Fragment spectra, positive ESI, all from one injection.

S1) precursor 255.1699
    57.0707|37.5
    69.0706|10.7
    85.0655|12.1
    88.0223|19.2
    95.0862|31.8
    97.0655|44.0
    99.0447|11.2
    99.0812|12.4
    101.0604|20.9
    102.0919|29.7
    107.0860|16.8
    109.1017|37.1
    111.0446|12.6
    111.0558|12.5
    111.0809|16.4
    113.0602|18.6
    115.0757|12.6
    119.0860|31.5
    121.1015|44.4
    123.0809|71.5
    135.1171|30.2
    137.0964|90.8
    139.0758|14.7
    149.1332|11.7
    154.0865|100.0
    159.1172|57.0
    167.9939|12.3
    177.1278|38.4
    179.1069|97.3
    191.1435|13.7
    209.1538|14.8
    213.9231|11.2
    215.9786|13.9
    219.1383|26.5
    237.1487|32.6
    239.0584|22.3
Tentative formulas, best first: C13H23N2O3+ (score 0.19, explains 84%). Small ions: 149.1332 C11H17+, 135.1171 C10H15+, 123.0809 C8H11O+, 121.1015 C9H13+, 119.0860 C9H11+, 115.0757 C6H11O2+, 113.0602 C6H9O2+, 111.0809 C7H11O+, 111.0558 C5H7N2O+, 111.0446 C6H7O2+, 109.1017 C8H13+, 107.0860 C8H11+, 102.0919 C5H12NO+, 101.0604 C5H9O2+, 99.0812 C6H11O+, 99.0447 C5H7O2+, 97.0655 C6H9O+, 95.0862 C7H11+, 85.0655 C5H9O+, 69.0706 C5H9+, 57.0707 C4H9+. It comes off at 929 s.

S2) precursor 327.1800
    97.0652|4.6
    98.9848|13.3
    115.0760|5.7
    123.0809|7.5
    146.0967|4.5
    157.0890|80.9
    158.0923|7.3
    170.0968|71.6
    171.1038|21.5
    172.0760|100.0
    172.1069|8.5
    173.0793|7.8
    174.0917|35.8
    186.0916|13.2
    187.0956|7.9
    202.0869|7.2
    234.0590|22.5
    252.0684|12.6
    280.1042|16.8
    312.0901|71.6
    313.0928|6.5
Small ions: 123.0809 C8H11O+, 115.0760 C6H11O2+. It comes off at 929 s.

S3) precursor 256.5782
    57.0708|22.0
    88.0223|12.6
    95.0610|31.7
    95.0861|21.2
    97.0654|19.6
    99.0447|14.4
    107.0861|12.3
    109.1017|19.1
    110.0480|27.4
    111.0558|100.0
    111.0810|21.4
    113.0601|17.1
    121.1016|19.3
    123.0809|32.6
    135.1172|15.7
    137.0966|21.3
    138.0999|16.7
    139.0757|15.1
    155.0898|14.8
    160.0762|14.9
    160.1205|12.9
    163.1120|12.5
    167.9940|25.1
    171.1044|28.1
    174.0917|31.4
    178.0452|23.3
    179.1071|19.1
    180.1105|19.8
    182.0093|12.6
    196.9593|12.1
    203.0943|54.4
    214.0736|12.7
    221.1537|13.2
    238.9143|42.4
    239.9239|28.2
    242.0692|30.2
Unknown. It comes off at 930 s.

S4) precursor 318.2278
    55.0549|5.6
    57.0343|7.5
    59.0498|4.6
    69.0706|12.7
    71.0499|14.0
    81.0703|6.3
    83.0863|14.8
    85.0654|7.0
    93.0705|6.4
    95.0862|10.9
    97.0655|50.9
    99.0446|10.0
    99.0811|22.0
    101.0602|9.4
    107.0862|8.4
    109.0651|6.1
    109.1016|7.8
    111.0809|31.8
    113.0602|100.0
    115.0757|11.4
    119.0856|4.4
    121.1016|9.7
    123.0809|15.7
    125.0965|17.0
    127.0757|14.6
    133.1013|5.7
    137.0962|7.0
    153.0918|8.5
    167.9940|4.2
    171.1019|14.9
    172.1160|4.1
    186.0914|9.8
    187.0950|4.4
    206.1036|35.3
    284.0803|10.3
Tentative composition C16H32NO5+. It comes off at 930 s.
Peaks: m/z 55.0549 C4H7+ | m/z 57.0343 C3H5O+ | m/z 59.0498 C3H7O+ | m/z 69.0706 C5H9+ | m/z 71.0499 C4H7O+ | m/z 81.0703 C6H9+ | m/z 83.0863 C6H11+ | m/z 85.0654 C5H9O+ | m/z 93.0705 C7H9+ | m/z 95.0862 C7H11+ | m/z 97.0655 C6H9O+ | m/z 99.0446 C5H7O2+ | m/z 99.0811 C6H11O+ | m/z 101.0602 C5H9O2+ | m/z 107.0862 C8H11+ | m/z 109.0651 C7H9O+ | m/z 109.1016 C8H13+ | m/z 111.0809 C7H11O+ | m/z 113.0602 C6H9O2+ | m/z 115.0757 C6H11O2+ | m/z 119.0856 C9H11+ | m/z 121.1016 C9H13+ | m/z 123.0809 C8H11O+ | m/z 125.0965 C8H13O+ | m/z 127.0757 C7H11O2+ | m/z 133.1013 C10H13+ | m/z 137.0962 C9H13O+ | m/z 153.0918 C9H13O2+ | m/z 206.1036 C8H16NO5+

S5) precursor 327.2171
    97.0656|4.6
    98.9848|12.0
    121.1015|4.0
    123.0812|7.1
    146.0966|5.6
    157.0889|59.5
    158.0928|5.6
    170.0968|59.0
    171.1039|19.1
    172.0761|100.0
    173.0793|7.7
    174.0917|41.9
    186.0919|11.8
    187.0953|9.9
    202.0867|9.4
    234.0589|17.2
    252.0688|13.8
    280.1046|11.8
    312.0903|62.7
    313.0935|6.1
Small ions: 146.0966 C10H12N+, 123.0812 C8H11O+. It comes off at 930 s.

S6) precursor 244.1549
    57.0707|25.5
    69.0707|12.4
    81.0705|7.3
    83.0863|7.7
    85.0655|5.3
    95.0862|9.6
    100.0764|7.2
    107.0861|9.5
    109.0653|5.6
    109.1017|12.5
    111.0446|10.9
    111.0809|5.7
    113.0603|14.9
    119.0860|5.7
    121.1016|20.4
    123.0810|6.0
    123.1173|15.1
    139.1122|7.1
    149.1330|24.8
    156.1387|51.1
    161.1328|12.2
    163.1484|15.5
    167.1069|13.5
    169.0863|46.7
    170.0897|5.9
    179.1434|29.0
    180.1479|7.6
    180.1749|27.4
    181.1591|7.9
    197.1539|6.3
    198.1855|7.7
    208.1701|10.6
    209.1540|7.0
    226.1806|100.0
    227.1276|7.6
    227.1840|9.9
Tentative composition C12H22NO4+. It comes off at 930 s.
Peaks: m/z 57.0707 C4H9+ | m/z 69.0707 C5H9+ | m/z 81.0705 C6H9+ | m/z 83.0863 C6H11+ | m/z 85.0655 C5H9O+ | m/z 95.0862 C7H11+ | m/z 100.0764 C5H10NO+ | m/z 107.0861 C8H11+ | m/z 109.0653 C7H9O+ | m/z 109.1017 C8H13+ | m/z 111.0446 C6H7O2+ | m/z 111.0809 C7H11O+ | m/z 113.0603 C6H9O2+ | m/z 119.0860 C9H11+ | m/z 121.1016 C9H13+ | m/z 123.0810 C8H11O+ | m/z 123.1173 C9H15+ | m/z 139.1122 C9H15O+ | m/z 149.1330 C11H17+ (CH5NO4 lost) | m/z 156.1387 C9H18NO+ (C3H4O3 lost) | m/z 167.1069 C10H15O2+ (C2H7NO2 lost) | m/z 169.0863 C9H13O3+ (C3H9NO lost)

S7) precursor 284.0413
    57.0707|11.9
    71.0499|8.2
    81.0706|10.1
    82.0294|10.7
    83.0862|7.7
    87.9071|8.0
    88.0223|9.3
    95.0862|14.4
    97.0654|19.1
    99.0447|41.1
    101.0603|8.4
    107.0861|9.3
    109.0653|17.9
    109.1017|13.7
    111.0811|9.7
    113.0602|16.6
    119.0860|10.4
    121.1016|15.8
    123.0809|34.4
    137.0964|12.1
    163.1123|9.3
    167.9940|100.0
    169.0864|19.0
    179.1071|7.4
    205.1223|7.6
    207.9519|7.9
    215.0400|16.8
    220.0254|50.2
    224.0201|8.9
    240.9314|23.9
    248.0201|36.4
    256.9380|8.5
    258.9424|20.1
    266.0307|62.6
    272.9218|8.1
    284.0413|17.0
Tentative composition C12H14NO3S2+. It comes off at 930 s.
Ranked candidates for C12H13NO3S2 [M+H]+: OCC1OC(n2ccc3ccsc3c2=S)CC1O (0.13) | other (0.87)
Peaks: m/z 57.0707 C4H9+ | m/z 71.0499 C4H7O+ | m/z 81.0706 C6H9+ | m/z 82.0294 C4H4NO+ | m/z 83.0862 C6H11+ | m/z 88.0223 C3H6NS+ | m/z 95.0862 C7H11+ | m/z 97.0654 C6H9O+ | m/z 99.0447 C5H7O2+ | m/z 101.0603 C5H9O2+ | m/z 107.0861 C8H11+ | m/z 109.0653 C7H9O+ | m/z 111.0811 C7H11O+ | m/z 113.0602 C6H9O2+ | m/z 119.0860 C9H11+ | m/z 121.1016 C9H13+ | m/z 123.0809 C8H11O+ | m/z 137.0964 C9H13O+ | m/z 167.9940 C7H6NS2+ | m/z 220.0254 C11H10NS2+ (CH2O2 + H2O lost) | m/z 224.0201 C10H10NOS2+ (C2H4O2 lost) | m/z 248.0201 C12H10NOS2+ (2 H2O lost) | m/z 266.0307 C12H12NO2S2+ (H2O lost) | m/z 284.0413 C12H14NO3S2+ (precursor)

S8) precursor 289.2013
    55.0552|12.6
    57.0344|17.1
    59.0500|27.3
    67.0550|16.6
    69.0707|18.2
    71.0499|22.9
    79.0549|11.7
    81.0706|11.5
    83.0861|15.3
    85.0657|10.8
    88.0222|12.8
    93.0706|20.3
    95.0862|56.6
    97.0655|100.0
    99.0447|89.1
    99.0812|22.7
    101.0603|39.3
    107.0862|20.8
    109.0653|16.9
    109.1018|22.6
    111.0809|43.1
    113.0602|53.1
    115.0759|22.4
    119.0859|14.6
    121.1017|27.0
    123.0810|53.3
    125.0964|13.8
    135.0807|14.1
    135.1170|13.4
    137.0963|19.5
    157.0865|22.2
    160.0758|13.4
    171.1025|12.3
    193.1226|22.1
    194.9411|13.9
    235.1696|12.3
Tentative composition C15H29O5+. It comes off at 930 s.
Peaks: m/z 55.0552 C4H7+ | m/z 57.0344 C3H5O+ | m/z 59.0500 C3H7O+ | m/z 67.0550 C5H7+ | m/z 69.0707 C5H9+ | m/z 71.0499 C4H7O+ | m/z 79.0549 C6H7+ | m/z 81.0706 C6H9+ | m/z 83.0861 C6H11+ | m/z 85.0657 C5H9O+ | m/z 93.0706 C7H9+ | m/z 95.0862 C7H11+ | m/z 97.0655 C6H9O+ | m/z 99.0447 C5H7O2+ | m/z 99.0812 C6H11O+ | m/z 101.0603 C5H9O2+ | m/z 107.0862 C8H11+ | m/z 109.0653 C7H9O+ | m/z 109.1018 C8H13+ | m/z 111.0809 C7H11O+ | m/z 113.0602 C6H9O2+ | m/z 115.0759 C6H11O2+ | m/z 119.0859 C9H11+ | m/z 121.1017 C9H13+ | m/z 123.0810 C8H11O+ | m/z 125.0964 C8H13O+ | m/z 135.0807 C9H11O+ | m/z 135.1170 C10H15+ | m/z 137.0963 C9H13O+ | m/z 157.0865 C8H13O3+ | m/z 193.1226 C12H17O2+ (C3H12O3 lost) | m/z 235.1696 C15H23O2+ (3 H2O lost)

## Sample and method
Source given for the study: environmental samples
Method: amino acid targeted analysis
Material: fracking fluid
Study: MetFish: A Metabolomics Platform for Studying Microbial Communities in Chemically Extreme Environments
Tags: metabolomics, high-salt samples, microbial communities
